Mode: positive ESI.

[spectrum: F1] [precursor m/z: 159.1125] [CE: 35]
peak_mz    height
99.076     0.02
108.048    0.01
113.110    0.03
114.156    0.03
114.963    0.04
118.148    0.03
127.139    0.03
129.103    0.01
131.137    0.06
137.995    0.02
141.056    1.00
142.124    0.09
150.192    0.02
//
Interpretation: The ion is C7H15N2O2+. This scan alone may not settle the call. Much of the strong signal is not assigned to this ion. Observed at 444 s.

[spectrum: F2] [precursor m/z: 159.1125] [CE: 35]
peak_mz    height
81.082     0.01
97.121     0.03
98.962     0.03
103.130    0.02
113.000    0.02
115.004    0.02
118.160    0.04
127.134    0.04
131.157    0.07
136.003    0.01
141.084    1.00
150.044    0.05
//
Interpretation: The ion is C7H15N2O2+. This scan alone may not settle the call. Much of the strong signal is not assigned to this ion. The spectrum may be mixed. Observed at 446 s.

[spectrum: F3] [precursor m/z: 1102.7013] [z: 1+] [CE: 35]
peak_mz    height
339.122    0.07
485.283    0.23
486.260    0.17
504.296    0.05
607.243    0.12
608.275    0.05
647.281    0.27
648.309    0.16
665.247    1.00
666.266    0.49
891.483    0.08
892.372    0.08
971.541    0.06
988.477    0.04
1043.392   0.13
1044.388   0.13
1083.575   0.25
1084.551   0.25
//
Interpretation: [M+H]+ of C60H92N8O11; a weak lead is Aureobasidin A, CCC(C)C1NC(=O)C2CCCN2C(=O)C(Cc2ccccc2)N(C)C(=O)C(Cc2ccccc2)NC(=O)C(C(C)C)N(C)C(=O)C(C(C)CC)OC(=O)C(C(C)(C)O)N(C)C(=O)C(CC(C)C)NC(=O)C(C(C)C)N(C)C1=O or something close to it. The selected precursor is its M+1 isotope peak. Estimated probability 0.52. Observed at 446 s.

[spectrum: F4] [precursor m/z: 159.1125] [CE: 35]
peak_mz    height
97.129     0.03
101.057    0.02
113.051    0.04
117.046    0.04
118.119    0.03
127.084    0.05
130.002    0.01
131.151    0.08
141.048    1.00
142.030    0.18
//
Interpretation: The ion is C7H15N2O2+. This scan alone may not settle the call. Much of the strong signal is not assigned to this ion. Observed at 448 s.

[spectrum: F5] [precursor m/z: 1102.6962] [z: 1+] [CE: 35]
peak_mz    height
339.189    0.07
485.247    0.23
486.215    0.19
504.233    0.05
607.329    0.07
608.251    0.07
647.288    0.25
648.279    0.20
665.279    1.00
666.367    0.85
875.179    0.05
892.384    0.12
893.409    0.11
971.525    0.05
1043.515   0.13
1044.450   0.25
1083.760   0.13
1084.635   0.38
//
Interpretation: [M+H]+ of C60H92N8O11; a weak lead is Aureobasidin A, CCC(C)C1NC(=O)C2CCCN2C(=O)C(Cc2ccccc2)N(C)C(=O)C(Cc2ccccc2)NC(=O)C(C(C)C)N(C)C(=O)C(C(C)CC)OC(=O)C(C(C)(C)O)N(C)C(=O)C(CC(C)C)NC(=O)C(C(C)C)N(C)C1=O or something close to it. The selected precursor is its M+1 isotope peak. Estimated probability 0.52. Observed at 449 s.

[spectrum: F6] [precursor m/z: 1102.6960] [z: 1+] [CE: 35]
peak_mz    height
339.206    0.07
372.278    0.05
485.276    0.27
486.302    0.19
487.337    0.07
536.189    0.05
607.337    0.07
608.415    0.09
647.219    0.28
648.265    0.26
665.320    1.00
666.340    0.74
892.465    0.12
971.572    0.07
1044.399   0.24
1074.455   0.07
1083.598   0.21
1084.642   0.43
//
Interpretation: [M+H]+ of C60H92N8O11; a weak lead is Aureobasidin A, CCC(C)C1NC(=O)C2CCCN2C(=O)C(Cc2ccccc2)N(C)C(=O)C(Cc2ccccc2)NC(=O)C(C(C)C)N(C)C(=O)C(C(C)CC)OC(=O)C(C(C)(C)O)N(C)C(=O)C(CC(C)C)NC(=O)C(C(C)C)N(C)C1=O or something close to it. The selected precursor is its M+1 isotope peak. Estimated probability 0.52. Observed at 453 s.

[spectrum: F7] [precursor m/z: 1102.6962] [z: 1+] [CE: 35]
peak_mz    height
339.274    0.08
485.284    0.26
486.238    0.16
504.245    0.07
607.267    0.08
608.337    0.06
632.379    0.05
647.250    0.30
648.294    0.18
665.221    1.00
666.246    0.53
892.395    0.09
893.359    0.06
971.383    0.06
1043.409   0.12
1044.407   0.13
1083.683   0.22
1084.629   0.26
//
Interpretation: [M+H]+ of C60H92N8O11; a weak lead is Aureobasidin A, CCC(C)C1NC(=O)C2CCCN2C(=O)C(Cc2ccccc2)N(C)C(=O)C(Cc2ccccc2)NC(=O)C(C(C)C)N(C)C(=O)C(C(C)CC)OC(=O)C(C(C)(C)O)N(C)C(=O)C(CC(C)C)NC(=O)C(C(C)C)N(C)C1=O or something close to it. The selected precursor is its M+1 isotope peak. Estimated probability 0.52. Observed at 455 s.

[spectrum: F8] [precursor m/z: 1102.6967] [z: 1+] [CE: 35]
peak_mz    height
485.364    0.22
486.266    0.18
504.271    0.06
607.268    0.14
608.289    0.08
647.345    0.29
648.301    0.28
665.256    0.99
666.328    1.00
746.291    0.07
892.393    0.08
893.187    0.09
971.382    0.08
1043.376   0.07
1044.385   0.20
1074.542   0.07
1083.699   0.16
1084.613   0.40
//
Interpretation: [M+H]+ of C60H92N8O11; a weak lead is Aureobasidin A, CCC(C)C1NC(=O)C2CCCN2C(=O)C(Cc2ccccc2)N(C)C(=O)C(Cc2ccccc2)NC(=O)C(C(C)C)N(C)C(=O)C(C(C)CC)OC(=O)C(C(C)(C)O)N(C)C(=O)C(CC(C)C)NC(=O)C(C(C)C)N(C)C1=O or something close to it. The selected precursor is its M+1 isotope peak. Estimated probability 0.52. Observed at 457 s.

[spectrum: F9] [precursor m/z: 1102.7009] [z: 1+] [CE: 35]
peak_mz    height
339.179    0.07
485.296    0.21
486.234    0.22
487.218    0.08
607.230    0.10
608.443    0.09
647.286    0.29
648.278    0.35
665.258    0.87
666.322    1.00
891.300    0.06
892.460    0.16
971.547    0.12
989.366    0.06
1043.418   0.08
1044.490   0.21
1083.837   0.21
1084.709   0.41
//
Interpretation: [M+H]+ of C60H92N8O11; a weak lead is Aureobasidin A, CCC(C)C1NC(=O)C2CCCN2C(=O)C(Cc2ccccc2)N(C)C(=O)C(Cc2ccccc2)NC(=O)C(C(C)C)N(C)C(=O)C(C(C)CC)OC(=O)C(C(C)(C)O)N(C)C(=O)C(CC(C)C)NC(=O)C(C(C)C)N(C)C1=O or something close to it. The selected precursor is its M+1 isotope peak. Estimated probability 0.52. Observed at 460 s.

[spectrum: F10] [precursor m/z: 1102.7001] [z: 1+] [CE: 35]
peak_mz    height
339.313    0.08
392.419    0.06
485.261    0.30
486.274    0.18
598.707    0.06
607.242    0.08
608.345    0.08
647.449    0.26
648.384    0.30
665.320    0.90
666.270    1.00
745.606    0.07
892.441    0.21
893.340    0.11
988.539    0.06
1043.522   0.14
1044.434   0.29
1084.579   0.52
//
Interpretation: [M+H]+ of C60H92N8O11; a weak lead is Aureobasidin A, CCC(C)C1NC(=O)C2CCCN2C(=O)C(Cc2ccccc2)N(C)C(=O)C(Cc2ccccc2)NC(=O)C(C(C)C)N(C)C(=O)C(C(C)CC)OC(=O)C(C(C)(C)O)N(C)C(=O)C(CC(C)C)NC(=O)C(C(C)C)N(C)C1=O or something close to it. The selected precursor is its M+1 isotope peak. Estimated probability 0.52. Observed at 462 s.

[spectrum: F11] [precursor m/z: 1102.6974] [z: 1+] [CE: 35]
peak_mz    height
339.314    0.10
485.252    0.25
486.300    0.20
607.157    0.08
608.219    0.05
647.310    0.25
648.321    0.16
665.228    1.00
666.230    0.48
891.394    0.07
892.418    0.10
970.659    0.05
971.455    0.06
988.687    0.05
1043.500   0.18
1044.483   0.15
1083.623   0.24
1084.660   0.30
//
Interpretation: [M+H]+ of C60H92N8O11; a weak lead is Aureobasidin A, CCC(C)C1NC(=O)C2CCCN2C(=O)C(Cc2ccccc2)N(C)C(=O)C(Cc2ccccc2)NC(=O)C(C(C)C)N(C)C(=O)C(C(C)CC)OC(=O)C(C(C)(C)O)N(C)C(=O)C(CC(C)C)NC(=O)C(C(C)C)N(C)C1=O or something close to it. The selected precursor is its M+1 isotope peak. Estimated probability 0.52. Observed at 464 s.

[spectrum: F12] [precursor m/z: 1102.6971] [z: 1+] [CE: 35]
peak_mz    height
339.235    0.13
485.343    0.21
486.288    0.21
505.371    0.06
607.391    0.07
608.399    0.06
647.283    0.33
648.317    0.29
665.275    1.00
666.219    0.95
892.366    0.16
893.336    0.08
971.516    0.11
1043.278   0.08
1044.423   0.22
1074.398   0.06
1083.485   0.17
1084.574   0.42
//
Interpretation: [M+H]+ of C60H92N8O11; a weak lead is Aureobasidin A, CCC(C)C1NC(=O)C2CCCN2C(=O)C(Cc2ccccc2)N(C)C(=O)C(Cc2ccccc2)NC(=O)C(C(C)C)N(C)C(=O)C(C(C)CC)OC(=O)C(C(C)(C)O)N(C)C(=O)C(CC(C)C)NC(=O)C(C(C)C)N(C)C1=O or something close to it. The selected precursor is its M+1 isotope peak. Estimated probability 0.52. Observed at 465 s.

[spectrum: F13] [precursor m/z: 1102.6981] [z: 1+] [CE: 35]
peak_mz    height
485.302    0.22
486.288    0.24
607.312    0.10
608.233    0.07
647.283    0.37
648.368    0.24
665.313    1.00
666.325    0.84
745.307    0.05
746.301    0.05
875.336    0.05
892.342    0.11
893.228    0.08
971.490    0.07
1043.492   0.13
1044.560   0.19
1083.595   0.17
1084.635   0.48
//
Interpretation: [M+H]+ of C60H92N8O11; a weak lead is Aureobasidin A, CCC(C)C1NC(=O)C2CCCN2C(=O)C(Cc2ccccc2)N(C)C(=O)C(Cc2ccccc2)NC(=O)C(C(C)C)N(C)C(=O)C(C(C)CC)OC(=O)C(C(C)(C)O)N(C)C(=O)C(CC(C)C)NC(=O)C(C(C)C)N(C)C1=O or something close to it. The selected precursor is its M+1 isotope peak. Estimated probability 0.52. Observed at 469 s.

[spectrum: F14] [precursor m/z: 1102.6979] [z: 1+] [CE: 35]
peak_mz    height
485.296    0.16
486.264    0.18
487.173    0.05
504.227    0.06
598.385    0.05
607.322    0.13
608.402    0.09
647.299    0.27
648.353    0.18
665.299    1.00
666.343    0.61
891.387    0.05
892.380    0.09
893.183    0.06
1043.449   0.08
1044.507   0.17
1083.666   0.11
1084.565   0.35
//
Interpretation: [M+H]+ of C60H92N8O11; a weak lead is Aureobasidin A, CCC(C)C1NC(=O)C2CCCN2C(=O)C(Cc2ccccc2)N(C)C(=O)C(Cc2ccccc2)NC(=O)C(C(C)C)N(C)C(=O)C(C(C)CC)OC(=O)C(C(C)(C)O)N(C)C(=O)C(CC(C)C)NC(=O)C(C(C)C)N(C)C1=O or something close to it. The selected precursor is its M+1 isotope peak. Estimated probability 0.52. Observed at 470 s.

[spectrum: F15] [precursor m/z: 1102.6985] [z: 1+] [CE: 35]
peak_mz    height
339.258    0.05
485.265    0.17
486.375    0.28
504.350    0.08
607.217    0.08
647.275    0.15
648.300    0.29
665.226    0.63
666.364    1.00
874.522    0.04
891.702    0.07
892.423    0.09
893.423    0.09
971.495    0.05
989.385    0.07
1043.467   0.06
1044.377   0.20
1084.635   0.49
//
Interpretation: [M+H]+ of C60H92N8O11; a weak lead is Aureobasidin A, CCC(C)C1NC(=O)C2CCCN2C(=O)C(Cc2ccccc2)N(C)C(=O)C(Cc2ccccc2)NC(=O)C(C(C)C)N(C)C(=O)C(C(C)CC)OC(=O)C(C(C)(C)O)N(C)C(=O)C(CC(C)C)NC(=O)C(C(C)C)N(C)C1=O or something close to it. The selected precursor is its M+1 isotope peak. Estimated probability 0.52. Observed at 473 s.

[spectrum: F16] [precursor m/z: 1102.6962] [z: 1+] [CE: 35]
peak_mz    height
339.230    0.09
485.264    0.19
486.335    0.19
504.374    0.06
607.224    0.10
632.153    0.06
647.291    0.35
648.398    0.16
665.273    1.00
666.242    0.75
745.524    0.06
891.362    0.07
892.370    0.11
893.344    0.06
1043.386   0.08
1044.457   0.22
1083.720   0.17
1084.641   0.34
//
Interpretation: [M+H]+ of C60H92N8O11; a weak lead is Aureobasidin A, CCC(C)C1NC(=O)C2CCCN2C(=O)C(Cc2ccccc2)N(C)C(=O)C(Cc2ccccc2)NC(=O)C(C(C)C)N(C)C(=O)C(C(C)CC)OC(=O)C(C(C)(C)O)N(C)C(=O)C(CC(C)C)NC(=O)C(C(C)C)N(C)C1=O or something close to it. The selected precursor is its M+1 isotope peak. Estimated probability 0.52. Observed at 474 s.

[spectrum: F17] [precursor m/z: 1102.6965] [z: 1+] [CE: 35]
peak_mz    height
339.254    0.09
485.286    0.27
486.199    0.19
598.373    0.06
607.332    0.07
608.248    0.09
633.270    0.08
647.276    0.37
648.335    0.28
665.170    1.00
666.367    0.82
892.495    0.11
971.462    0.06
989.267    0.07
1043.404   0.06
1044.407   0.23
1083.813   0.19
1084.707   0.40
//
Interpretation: Best ion formula, uncertain: C60H93N8O11+. The selected precursor is its M+1 isotope peak. Estimated probability 0.88. Observed at 489 s.

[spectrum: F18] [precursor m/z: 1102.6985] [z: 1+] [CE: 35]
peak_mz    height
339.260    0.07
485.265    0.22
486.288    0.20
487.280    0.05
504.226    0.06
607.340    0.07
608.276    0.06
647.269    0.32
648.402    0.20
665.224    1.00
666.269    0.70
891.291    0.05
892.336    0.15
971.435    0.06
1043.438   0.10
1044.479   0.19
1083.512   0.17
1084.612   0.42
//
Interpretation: [M+H]+ of C60H92N8O11; a weak lead is Aureobasidin A, CCC(C)C1NC(=O)C2CCCN2C(=O)C(Cc2ccccc2)N(C)C(=O)C(Cc2ccccc2)NC(=O)C(C(C)C)N(C)C(=O)C(C(C)CC)OC(=O)C(C(C)(C)O)N(C)C(=O)C(CC(C)C)NC(=O)C(C(C)C)N(C)C1=O or something close to it. The selected precursor is its M+1 isotope peak. Estimated probability 0.52. Observed at 491 s.

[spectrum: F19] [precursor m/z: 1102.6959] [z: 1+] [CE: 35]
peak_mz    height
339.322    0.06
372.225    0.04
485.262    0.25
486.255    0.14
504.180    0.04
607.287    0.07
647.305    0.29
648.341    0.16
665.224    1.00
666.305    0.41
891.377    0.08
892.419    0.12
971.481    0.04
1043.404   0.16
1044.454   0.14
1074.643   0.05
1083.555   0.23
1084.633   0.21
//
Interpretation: [M+H]+ of C60H92N8O11; a weak lead is Aureobasidin A, CCC(C)C1NC(=O)C2CCCN2C(=O)C(Cc2ccccc2)N(C)C(=O)C(Cc2ccccc2)NC(=O)C(C(C)C)N(C)C(=O)C(C(C)CC)OC(=O)C(C(C)(C)O)N(C)C(=O)C(CC(C)C)NC(=O)C(C(C)C)N(C)C1=O or something close to it. The selected precursor is its M+1 isotope peak. Estimated probability 0.52. Observed at 493 s.

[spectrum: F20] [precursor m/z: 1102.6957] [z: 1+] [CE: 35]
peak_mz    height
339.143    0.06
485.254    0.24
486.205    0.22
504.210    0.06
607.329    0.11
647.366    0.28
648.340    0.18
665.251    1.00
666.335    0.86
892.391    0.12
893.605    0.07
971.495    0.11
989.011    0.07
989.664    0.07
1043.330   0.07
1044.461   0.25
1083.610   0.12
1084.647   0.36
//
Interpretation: [M+H]+ of C60H92N8O11; a weak lead is Aureobasidin A, CCC(C)C1NC(=O)C2CCCN2C(=O)C(Cc2ccccc2)N(C)C(=O)C(Cc2ccccc2)NC(=O)C(C(C)C)N(C)C(=O)C(C(C)CC)OC(=O)C(C(C)(C)O)N(C)C(=O)C(CC(C)C)NC(=O)C(C(C)C)N(C)C1=O or something close to it. The selected precursor is its M+1 isotope peak. Estimated probability 0.52. Observed at 495 s.

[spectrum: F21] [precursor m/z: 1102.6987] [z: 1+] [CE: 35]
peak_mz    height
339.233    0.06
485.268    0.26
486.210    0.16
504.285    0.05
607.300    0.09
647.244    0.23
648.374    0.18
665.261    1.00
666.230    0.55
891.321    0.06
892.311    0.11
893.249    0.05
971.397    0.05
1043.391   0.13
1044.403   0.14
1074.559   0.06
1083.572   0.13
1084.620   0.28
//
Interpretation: [M+H]+ of C60H92N8O11; a weak lead is Aureobasidin A, CCC(C)C1NC(=O)C2CCCN2C(=O)C(Cc2ccccc2)N(C)C(=O)C(Cc2ccccc2)NC(=O)C(C(C)C)N(C)C(=O)C(C(C)CC)OC(=O)C(C(C)(C)O)N(C)C(=O)C(CC(C)C)NC(=O)C(C(C)C)N(C)C1=O or something close to it. The selected precursor is its M+1 isotope peak. Estimated probability 0.52. Observed at 498 s.

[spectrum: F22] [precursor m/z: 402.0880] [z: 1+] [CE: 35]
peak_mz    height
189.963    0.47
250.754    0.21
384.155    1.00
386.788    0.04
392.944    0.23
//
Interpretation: Likely inorganic or metal-containing ion. Estimated probability 0.65. Observed at 498 s.

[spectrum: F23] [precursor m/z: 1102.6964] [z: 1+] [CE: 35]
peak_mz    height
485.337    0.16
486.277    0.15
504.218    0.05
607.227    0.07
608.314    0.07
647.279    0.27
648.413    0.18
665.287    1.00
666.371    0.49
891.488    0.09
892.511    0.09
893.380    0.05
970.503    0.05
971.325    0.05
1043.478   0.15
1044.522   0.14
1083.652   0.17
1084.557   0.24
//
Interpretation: [M+H]+ of C60H92N8O11; a weak lead is Aureobasidin A, CCC(C)C1NC(=O)C2CCCN2C(=O)C(Cc2ccccc2)N(C)C(=O)C(Cc2ccccc2)NC(=O)C(C(C)C)N(C)C(=O)C(C(C)CC)OC(=O)C(C(C)(C)O)N(C)C(=O)C(CC(C)C)NC(=O)C(C(C)C)N(C)C1=O or something close to it. The selected precursor is its M+1 isotope peak. Estimated probability 0.52. Observed at 499 s.

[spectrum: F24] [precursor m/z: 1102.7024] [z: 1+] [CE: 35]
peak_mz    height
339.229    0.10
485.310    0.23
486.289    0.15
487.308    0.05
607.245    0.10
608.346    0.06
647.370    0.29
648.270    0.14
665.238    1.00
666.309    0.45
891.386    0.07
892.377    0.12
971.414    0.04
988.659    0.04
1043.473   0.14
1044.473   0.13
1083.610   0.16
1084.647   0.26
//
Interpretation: [M+H]+ of C60H92N8O11; a weak lead is Aureobasidin A, CCC(C)C1NC(=O)C2CCCN2C(=O)C(Cc2ccccc2)N(C)C(=O)C(Cc2ccccc2)NC(=O)C(C(C)C)N(C)C(=O)C(C(C)CC)OC(=O)C(C(C)(C)O)N(C)C(=O)C(CC(C)C)NC(=O)C(C(C)C)N(C)C1=O or something close to it. The selected precursor is its M+1 isotope peak. Estimated probability 0.52. Observed at 501 s.

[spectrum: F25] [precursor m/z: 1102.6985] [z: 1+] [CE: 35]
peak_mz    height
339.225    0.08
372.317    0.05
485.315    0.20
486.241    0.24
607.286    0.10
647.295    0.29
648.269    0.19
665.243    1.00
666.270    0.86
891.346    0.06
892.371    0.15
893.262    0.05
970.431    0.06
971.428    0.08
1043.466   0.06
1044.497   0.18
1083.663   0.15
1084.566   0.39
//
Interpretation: [M+H]+ of C60H92N8O11; a weak lead is Aureobasidin A, CCC(C)C1NC(=O)C2CCCN2C(=O)C(Cc2ccccc2)N(C)C(=O)C(Cc2ccccc2)NC(=O)C(C(C)C)N(C)C(=O)C(C(C)CC)OC(=O)C(C(C)(C)O)N(C)C(=O)C(CC(C)C)NC(=O)C(C(C)C)N(C)C1=O or something close to it. The selected precursor is its M+1 isotope peak. Estimated probability 0.52. Observed at 503 s.

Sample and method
Source given for the study: Brassica oleracea var. capitata
MS platform: LTQ-FT (Thermo Fisher Scientific)
Run details: tissue: leaf; organism: Brassica oleracea var. capitata; cultivar: Satsukiou
Dataset: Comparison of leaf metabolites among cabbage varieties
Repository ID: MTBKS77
